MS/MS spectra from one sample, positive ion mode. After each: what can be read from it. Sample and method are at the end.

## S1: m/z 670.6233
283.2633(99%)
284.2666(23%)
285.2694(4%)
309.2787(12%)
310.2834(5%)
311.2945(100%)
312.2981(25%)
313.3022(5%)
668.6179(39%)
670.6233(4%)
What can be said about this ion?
Best ion formula, uncertain: C41H82NO5+. Eluted at 11.8 min.

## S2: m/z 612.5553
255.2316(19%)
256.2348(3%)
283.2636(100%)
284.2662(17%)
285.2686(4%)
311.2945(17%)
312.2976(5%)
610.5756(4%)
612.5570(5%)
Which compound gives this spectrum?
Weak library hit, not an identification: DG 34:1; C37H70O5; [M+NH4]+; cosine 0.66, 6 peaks. No formula scored well. Eluted at 11.8 min.

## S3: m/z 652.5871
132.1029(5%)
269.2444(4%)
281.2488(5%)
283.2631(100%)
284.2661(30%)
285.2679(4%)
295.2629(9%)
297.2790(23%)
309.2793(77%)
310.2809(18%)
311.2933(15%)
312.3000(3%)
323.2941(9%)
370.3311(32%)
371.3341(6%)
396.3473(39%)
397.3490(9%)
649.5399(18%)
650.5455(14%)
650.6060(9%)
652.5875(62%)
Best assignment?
Likely formula C40H77NO5 ([M+H]+, ion C40H78NO5+). Eluted at 11.8 min.
Structure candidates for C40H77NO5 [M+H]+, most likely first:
  CCCCCCCCC=CCCCCCCCC(=O)OCCN(CCO)CCOC(=O)CCCCCCCCCCCCCCC (in silico) (0.17)
  not listed (0.83)
Annotated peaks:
  652.5875 = C40H78NO5+ precursor
  396.3473 = C24H46NO3+
  370.3311 = C22H44NO3+
  323.2941 = C21H39O2+
  311.2933 = C20H39O2+
  309.2793 = C20H37O2+
  297.2790 = C19H37O2+
  295.2629 = C19H35O2+
  281.2488 = C18H33O2+
  269.2444 = C17H33O2+
  132.1029 = C6H14NO2+

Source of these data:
Study organism: Homo sapiens
MS platform: maXis
Material: child mattress dust
Health: no asthma
Data set: Mattress Dust
Accession: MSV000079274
